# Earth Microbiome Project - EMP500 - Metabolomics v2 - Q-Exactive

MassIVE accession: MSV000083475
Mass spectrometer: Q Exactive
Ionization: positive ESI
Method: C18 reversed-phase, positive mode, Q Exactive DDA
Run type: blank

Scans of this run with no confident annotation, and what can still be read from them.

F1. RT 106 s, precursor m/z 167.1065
79.0543 29 <C6H7+ loss of C4H8O2>
81.0702 27 <C6H9+ loss of C4H6O2>
84.9596 100
93.0695 23 <C7H9+ loss of C3H6O2>
107.0856 86 <C8H11+ loss of C2H4O2>
109.0648 74 <C7H9O+ loss of C3H6O>
121.1011 28 <C9H13+ loss of CH2O2>
123.0436 50 <C7H7O2+ loss of C3H8>
125.0961 34 <C8H13O+ loss of C2H2O>
139.0751 47 <C8H11O2+ loss of C2H4>
149.0235 38
149.0592 24
149.0961 62 <C10H13O+ loss of H2O>
167.1066 73 <C10H15O2+ (precursor)>
Identity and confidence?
The ion is C10H15O2+.

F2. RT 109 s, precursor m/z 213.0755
57.0863 5
60.0560 9
78.0312 4
88.0757 7
107.0492 52 <C7H7O+>
123.0440 10 <C7H7O2+ loss of C3H6O3>
135.0440 22 <C8H7O2+ methylenedioxybenzyl or methoxybenzoyl>
140.0466 93 <C7H8O3+•>
153.0539 6 <C8H9O3+ loss of C2H4O2>
155.0701 100 <C8H11O3+ loss of C2H2O2>
163.0390 75 <C9H7O3+ loss of CH6O2>
167.0700 22 <C9H11O3+ loss of CH2O2>
195.0649 11 <C10H11O4+ loss of H2O>
213.0750 13 <C10H13O5+ (precursor)>
What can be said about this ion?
[M+H]+ of C10H12O5, probably Danielone, COc1cc(C(=O)CO)cc(OC)c1O. Likely class: Organooxygen compounds.
Possible structures for C10H12O5 [M+H]+ (probability): Danielone, COc1cc(C(=O)CO)cc(OC)c1O (0.75) | not listed (0.25)

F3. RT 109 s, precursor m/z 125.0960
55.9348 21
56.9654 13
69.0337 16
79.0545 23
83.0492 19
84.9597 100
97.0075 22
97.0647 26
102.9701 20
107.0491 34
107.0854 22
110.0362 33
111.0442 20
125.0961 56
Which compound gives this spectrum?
The ion is C8H13O+.

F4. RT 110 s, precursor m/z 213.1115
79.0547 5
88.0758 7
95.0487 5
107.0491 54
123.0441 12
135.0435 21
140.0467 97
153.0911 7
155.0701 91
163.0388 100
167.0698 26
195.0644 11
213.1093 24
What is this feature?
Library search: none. No confident formula. Precursor loses C2H6O to 167.0698. By mass alone: 155.0701 C8H11O3+, 153.0911 C9H13O2+, 123.0441 C7H7O2+, 107.0491 C7H7O+, 88.0758 C4H10NO+.

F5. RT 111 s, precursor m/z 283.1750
89.0597 100 <C4H9O2+>
107.0699 5 <C4H11O3+>
133.0858 45 <C6H13O3+>
177.1120 5 <C8H17O4+>
225.1103 5
265.1389 6
283.1752 5 <C12H27O7+ (precursor)>
Annotation?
[M+H]+ of C12H26O7, probably Hexaethylene glycol, OCCOCCOCCOCCOCCOCCO. Likely class: Organooxygen compounds.
Possible structures for C12H26O7 [M+H]+ (probability): Hexaethylene glycol, OCCOCCOCCOCCOCCOCCO (0.82) | not listed (0.18)

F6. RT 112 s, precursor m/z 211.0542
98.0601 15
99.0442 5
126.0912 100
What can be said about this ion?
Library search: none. No confident formula. By mass alone: 98.0601 C5H8NO+.

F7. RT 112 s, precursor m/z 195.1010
58.0655 7
93.0697 10 <C7H9+>
107.0487 18 <C7H7O+ loss of C4H8O2>
107.0851 14 <C8H11+ loss of C3H4O3>
113.0594 7 <C6H9O2+ loss of C5H6O>
131.0852 6 <C10H11+ loss of CH2O2 + H2O>
135.0434 16 <C8H7O2+ loss of C3H8O>
135.0803 100 <C9H11O+ loss of C2H4O2>
136.0474 29
138.0661 65
149.0953 11 <C10H13O+ loss of CH2O2>
163.0382 16
177.0897 9
195.1007 19 <C11H15O3+ (precursor)>
Best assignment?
Best ion formula, uncertain: C11H15O3+.

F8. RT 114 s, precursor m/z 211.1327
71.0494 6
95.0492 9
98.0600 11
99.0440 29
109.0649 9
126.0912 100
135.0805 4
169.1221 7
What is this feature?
C12H19O3+; most likely C12H18O3 as [M+H]+. No structure assigned.

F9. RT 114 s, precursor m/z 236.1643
65.0668 3
70.0653 10 <C4H8N+>
105.0330 4 <C7H5O+>
114.0915 26 <C6H12NO+>
146.0961 5 <C10H12N+ loss of C4H10O2>
149.0597 16 <C9H9O2+ loss of C5H13N>
167.0701 35
185.8431 3
218.1529 5 <C14H20NO+ loss of H2O>
236.1643 100 <C14H22NO2+ (precursor)>
What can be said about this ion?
C14H22NO2+; most likely C14H21NO2 as [M+H]+. No structure assigned.

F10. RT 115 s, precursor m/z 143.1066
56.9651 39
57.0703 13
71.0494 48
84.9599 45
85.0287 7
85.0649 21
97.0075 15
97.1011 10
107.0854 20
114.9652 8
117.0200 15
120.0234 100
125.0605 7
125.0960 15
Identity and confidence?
The ion is C8H15O2+. Some main peaks are unassigned, so the spectrum may be mixed.

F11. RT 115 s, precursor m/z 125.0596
55.9348 23
56.9652 13
65.0389 35 <C5H5+ loss of C2H4O2>
69.0338 14 <C4H5O+ loss of C3H4O>
79.0545 19 <C6H7+ loss of CH2O2>
83.0492 13 <C5H7O+ loss of C2H2O>
84.9598 47
95.0129 13 <C5H3O2+ loss of C2H6>
97.0076 17
97.0648 22 <C6H9O+ loss of CO>
107.0856 21
110.0362 42 <C6H6O2+•>
111.0440 85 <C6H7O2+ loss of CH2>
125.0596 100 <C7H9O2+ (precursor)>
Which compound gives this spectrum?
C7H9O2+; most likely C7H8O2 as [M+H]+. No structure assigned.
Possible structures for C7H8O2 [M+H]+ (probability): Guaiacol, COc1ccccc1O (0.11) | 3-methoxyphenol, COc1cccc(O)c1 (0.05) | 4-Methoxyphenol, COc1ccc(O)cc1 (0.04) | Methylhydroquinone, Cc1cc(O)ccc1O (0.03) | not listed (0.77)

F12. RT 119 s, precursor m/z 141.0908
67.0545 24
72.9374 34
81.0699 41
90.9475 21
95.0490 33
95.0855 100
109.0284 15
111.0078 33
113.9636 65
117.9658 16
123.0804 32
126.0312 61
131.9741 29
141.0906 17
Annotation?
The ion is C8H13O2+.

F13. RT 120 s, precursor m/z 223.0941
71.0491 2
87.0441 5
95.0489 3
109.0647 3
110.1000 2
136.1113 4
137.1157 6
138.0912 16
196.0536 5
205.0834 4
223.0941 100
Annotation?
Best ion formula, uncertain: C10H16NaO4+. A better scan would help confirm this.

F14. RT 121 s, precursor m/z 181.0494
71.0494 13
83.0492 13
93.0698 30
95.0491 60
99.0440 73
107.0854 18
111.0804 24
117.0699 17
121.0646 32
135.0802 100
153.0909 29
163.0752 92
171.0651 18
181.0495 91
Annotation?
The ion is C9H9O4+.

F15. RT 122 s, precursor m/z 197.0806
73.0286 25 <C3H5O2+>
125.0596 25 <C7H9O2+ loss of C3H4O2>
151.0389 100 <C8H7O3+ loss of C2H6O>
179.0701 28 <C10H11O3+ loss of H2O>
197.0806 10 <C10H13O4+ (precursor)>
Identity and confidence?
Tentatively beta-Hydroxypropiovanillone, COc1cc(C(=O)CCO)ccc1O (C10H12O4, [M+H]+).
Possible structures for C10H12O4 [M+H]+ (probability): beta-Hydroxypropiovanillone, COc1cc(C(=O)CCO)ccc1O (0.58) | 3-hydroxy-1-(3-hydroxy-4-methoxyphenyl)propan-1-one, COc1ccc(C(=O)CCO)cc1O (0.03) | not listed (0.39)

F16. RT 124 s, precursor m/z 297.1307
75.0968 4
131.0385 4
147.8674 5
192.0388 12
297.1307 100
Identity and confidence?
Best ion formula, uncertain: C13H22NaO6+. A better scan would help confirm this.

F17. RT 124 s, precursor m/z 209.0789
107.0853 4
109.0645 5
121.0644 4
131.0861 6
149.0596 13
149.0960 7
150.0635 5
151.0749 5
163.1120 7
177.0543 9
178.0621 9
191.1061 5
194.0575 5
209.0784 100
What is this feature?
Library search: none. No confident formula. By mass alone: 149.0960 C10H13O+, 121.0644 C8H9O+, 109.0645 C7H9O+, 107.0853 C8H11+.

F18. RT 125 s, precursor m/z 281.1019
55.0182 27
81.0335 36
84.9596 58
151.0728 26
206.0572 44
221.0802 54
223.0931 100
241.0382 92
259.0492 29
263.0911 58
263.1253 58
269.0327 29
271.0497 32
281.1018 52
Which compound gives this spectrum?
The ion is C14H17O6+. A better scan would help confirm this.

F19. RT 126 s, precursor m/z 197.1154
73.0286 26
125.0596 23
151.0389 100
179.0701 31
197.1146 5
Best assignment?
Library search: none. No confident formula. By mass alone: 125.0596 C7H9O2+, 73.0286 C3H5O2+.

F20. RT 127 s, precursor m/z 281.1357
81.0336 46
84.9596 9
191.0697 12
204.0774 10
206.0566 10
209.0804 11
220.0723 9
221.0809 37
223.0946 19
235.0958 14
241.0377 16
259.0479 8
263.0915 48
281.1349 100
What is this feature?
Best ion formula, uncertain: C13H22NaO5+. This ion alone may not settle the call.

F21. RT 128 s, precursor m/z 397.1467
157.1904 1
185.0419 4 <C6H10NaO5+>
219.0636 2 <C10H12NaO4+>
234.0862 13 <C11H15NaO4+•>
235.0718 1
235.0938 14 <C11H16NaO4+>
258.2253 1
304.7630 1
392.7596 1
397.1465 100 <C17H26NaO9+ (precursor)>
Annotation?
[M+Na]+ of C17H26O9; a weak lead is Dihydrosyringin, COc1cc(CCCO)cc(OC)c1OC1OC(CO)C(O)C(O)C1O or something close to it. Likely class: Organooxygen compounds.
Possible structures for C17H26O9 [M+Na]+ (probability): Dihydrosyringin, COc1cc(CCCO)cc(OC)c1OC1OC(CO)C(O)C(O)C1O (0.53) | not listed (0.47)

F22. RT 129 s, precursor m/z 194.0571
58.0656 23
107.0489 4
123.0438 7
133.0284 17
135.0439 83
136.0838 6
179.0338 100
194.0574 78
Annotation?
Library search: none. Formula candidates: C6H13NO4P+ (score 0.23, explains 94%). By mass alone: 123.0438 C7H7O2+, 58.0656 C3H8N+.

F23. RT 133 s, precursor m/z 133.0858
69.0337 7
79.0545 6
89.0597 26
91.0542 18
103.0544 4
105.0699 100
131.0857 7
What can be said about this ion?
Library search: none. No confident formula. By mass alone: 89.0597 C4H9O2+. Often a marker: 89.0597 (polyethylene glycol unit); isomers are possible.

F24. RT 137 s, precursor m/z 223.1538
73.0650 68 <C4H9O+>
89.0597 100 <C4H9O2+>
95.0492 21 <C6H7O+>
99.0441 19 <C5H7O2+>
117.0908 61 <C6H13O2+>
123.0801 68 <C8H11O+>
133.0854 19 <C6H13O3+ loss of C4H10O2>
137.0959 37 <C9H13O+ loss of CH10O4>
163.1116 20
165.0914 42
191.0701 24
205.0848 42
205.1226 24
223.1517 19 <C10H23O5+ (precursor)>
Annotation?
[M+H]+ of C10H22O5, probably 3,6,9,12-Tetraoxatetradecan-1-ol, CCOCCOCCOCCOCCO. Likely class: Organooxygen compounds.
Possible structures for C10H22O5 [M+H]+ (probability): 3,6,9,12-Tetraoxatetradecan-1-ol, CCOCCOCCOCCOCCO (0.71) | not listed (0.29)

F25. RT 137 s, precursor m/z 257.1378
57.0340 9 <C3H5O+>
72.0558 8
75.0443 6 <C3H7O2+>
100.9585 6
105.0696 14 <C8H9+>
133.0647 58 <C9H9O+>
137.0597 100 <C8H9O2+>
140.0684 7
143.1068 11 <C8H15O2+>
163.0746 5 <C10H11O2+ loss of C3H10O3>
165.0907 32 <C10H13O2+ loss of C3H8O3>
172.1334 6
181.0496 6
239.1260 7
Annotation?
Tentatively 2-[4-(3-Hydroxypropyl)-2-methoxyphenoxy]-1,3-propanediol, COc1cc(CCCO)ccc1OC(CO)CO (C13H20O5, [M+H]+).
Possible structures for C13H20O5 [M+H]+ (probability): 2-[4-(3-Hydroxypropyl)-2-methoxyphenoxy]-1,3-propanediol, COc1cc(CCCO)ccc1OC(CO)CO (0.63) | not listed (0.37)

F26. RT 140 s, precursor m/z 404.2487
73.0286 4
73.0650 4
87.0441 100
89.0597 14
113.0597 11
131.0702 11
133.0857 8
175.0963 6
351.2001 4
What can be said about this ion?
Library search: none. No confident formula. By mass alone: 133.0857 C6H13O3+, 131.0702 C6H11O3+, 113.0597 C6H9O2+, 89.0597 C4H9O2+, 87.0441 C4H7O2+.

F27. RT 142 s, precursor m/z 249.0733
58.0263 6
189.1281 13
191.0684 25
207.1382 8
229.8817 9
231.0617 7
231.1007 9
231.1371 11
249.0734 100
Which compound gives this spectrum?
Best ion formula, uncertain: C11H14NaO5+.

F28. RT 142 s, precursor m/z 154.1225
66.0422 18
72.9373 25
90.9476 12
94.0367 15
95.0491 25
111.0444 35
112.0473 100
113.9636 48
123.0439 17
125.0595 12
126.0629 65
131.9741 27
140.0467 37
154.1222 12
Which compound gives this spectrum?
Best ion formula, uncertain: C9H16NO+. Some main peaks are unassigned, so the spectrum may be mixed.

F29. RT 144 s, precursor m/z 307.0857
60.0560 3
65.0389 5 <C5H5+>
87.0440 11 <C4H7O2+>
93.0333 6 <C6H5O+>
120.0443 10 <C7H6NO+>
123.0788 14 <C6H9N3+•>
124.0868 38 <C6H10N3+>
136.0391 12 <C7H6NO2+>
138.0546 3 <C7H8NO2+>
148.0506 12 <C7H6N3O+>
184.0062 25 <C7H6NO3S+>
204.0435 39 <C6H10N3O3S+>
241.1082 20 <C13H13N4O+ loss of H2O2S>
307.0853 100 <C13H15N4O3S+ (precursor)>
Annotation?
[M+H]+ of C13H14N4O3S, probably Cc1cc(C)nc(NS(=O)(=O)c2ccc(NC=O)cc2)n1. Likely class: Benzene and substituted derivatives.
Possible structures for C13H14N4O3S [M+H]+ (probability): Cc1cc(C)nc(NS(=O)(=O)c2ccc(NC=O)cc2)n1 (0.73) | not listed (0.27)
